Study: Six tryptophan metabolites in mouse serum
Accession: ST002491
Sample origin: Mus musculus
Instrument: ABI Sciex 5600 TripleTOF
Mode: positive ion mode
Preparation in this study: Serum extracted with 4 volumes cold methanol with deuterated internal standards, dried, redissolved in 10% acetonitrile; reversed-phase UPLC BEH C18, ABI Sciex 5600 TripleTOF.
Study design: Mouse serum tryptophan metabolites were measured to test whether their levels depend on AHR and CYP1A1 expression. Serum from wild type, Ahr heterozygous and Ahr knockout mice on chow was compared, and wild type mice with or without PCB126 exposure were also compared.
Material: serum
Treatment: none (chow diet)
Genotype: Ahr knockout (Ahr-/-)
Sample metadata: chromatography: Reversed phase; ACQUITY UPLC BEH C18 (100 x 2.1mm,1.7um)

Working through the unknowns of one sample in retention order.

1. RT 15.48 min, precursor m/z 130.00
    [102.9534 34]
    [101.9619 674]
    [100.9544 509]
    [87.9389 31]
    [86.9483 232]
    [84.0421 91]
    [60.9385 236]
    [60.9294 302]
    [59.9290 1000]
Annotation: Reads as inorganic or metal-containing ion. Confidence 0.80.

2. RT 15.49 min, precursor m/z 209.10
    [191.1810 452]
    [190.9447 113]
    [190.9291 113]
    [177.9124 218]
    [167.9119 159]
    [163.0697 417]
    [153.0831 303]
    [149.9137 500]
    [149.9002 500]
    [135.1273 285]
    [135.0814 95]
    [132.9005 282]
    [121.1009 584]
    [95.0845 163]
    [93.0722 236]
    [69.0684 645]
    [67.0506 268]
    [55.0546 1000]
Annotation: Reads as inorganic or metal-containing ion. This scan alone may not settle the call. Confidence 0.78.

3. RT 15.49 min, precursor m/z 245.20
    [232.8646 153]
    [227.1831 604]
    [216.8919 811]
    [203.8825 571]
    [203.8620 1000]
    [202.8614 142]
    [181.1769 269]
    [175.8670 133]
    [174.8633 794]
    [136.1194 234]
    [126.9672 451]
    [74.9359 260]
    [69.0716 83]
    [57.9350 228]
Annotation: Reads as inorganic or metal-containing ion. This scan alone may not settle the call. Confidence 0.78.

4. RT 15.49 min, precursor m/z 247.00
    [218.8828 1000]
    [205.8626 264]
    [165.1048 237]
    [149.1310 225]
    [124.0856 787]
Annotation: Reads as inorganic or metal-containing ion. This scan alone may not settle the call. Confidence 0.78.

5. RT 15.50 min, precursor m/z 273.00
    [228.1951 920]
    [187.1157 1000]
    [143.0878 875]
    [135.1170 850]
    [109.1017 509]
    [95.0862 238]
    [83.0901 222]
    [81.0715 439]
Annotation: Reads as inorganic or metal-containing ion. This scan alone may not settle the call. Confidence 0.78.

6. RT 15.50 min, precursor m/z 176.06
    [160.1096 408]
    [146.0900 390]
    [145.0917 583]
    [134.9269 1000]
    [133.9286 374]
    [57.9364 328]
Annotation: Reads as inorganic or metal-containing ion. This scan alone may not settle the call. Confidence 0.78.

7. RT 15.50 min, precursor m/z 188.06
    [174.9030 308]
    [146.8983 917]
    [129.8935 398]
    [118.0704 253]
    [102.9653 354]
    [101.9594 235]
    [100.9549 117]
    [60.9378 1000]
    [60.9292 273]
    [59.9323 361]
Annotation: Reads as inorganic or metal-containing ion. Confidence 0.80.

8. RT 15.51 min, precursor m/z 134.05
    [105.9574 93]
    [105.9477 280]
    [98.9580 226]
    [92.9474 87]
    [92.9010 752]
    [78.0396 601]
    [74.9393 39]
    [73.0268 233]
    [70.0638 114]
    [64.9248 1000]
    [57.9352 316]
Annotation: Reads as inorganic or metal-containing ion. This scan alone may not settle the call. Confidence 0.78.

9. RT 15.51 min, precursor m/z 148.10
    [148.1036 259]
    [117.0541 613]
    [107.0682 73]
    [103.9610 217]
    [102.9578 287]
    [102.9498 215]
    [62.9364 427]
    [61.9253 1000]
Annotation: Reads as inorganic or metal-containing ion. This scan alone may not settle the call. Confidence 0.78.

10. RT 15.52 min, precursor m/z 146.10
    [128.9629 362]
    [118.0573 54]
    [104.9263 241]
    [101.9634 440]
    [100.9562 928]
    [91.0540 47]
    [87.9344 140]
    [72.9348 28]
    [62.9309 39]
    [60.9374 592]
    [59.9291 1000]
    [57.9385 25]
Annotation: Reads as inorganic or metal-containing ion. Confidence 0.80.

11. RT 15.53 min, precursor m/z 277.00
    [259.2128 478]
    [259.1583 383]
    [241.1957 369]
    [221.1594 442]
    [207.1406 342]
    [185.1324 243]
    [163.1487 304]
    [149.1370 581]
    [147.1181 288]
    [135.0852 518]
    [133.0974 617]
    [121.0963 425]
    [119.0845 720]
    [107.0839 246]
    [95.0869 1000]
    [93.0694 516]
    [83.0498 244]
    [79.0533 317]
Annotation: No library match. No formula scored well.

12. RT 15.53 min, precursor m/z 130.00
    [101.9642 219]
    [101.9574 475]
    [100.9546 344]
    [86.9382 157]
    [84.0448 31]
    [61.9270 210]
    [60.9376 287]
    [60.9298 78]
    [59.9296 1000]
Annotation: Reads as inorganic or metal-containing ion. Confidence 0.80.

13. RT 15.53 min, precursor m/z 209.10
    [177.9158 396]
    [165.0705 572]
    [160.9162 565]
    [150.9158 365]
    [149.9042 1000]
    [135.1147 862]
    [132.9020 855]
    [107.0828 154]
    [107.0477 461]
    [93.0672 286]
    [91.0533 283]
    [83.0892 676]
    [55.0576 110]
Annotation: Reads as inorganic or metal-containing ion. This scan alone may not settle the call. Confidence 0.78.

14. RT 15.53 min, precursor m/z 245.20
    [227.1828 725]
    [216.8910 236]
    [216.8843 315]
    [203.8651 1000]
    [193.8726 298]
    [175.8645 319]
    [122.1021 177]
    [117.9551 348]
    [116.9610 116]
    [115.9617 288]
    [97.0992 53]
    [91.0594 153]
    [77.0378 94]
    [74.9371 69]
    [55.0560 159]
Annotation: Reads as inorganic or metal-containing ion. This scan alone may not settle the call. Confidence 0.78.

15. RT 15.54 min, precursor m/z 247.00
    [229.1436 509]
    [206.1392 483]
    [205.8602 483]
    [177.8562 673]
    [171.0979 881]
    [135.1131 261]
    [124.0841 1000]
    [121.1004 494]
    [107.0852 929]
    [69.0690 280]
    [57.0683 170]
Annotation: Reads as inorganic or metal-containing ion. This scan alone may not settle the call. Confidence 0.78.
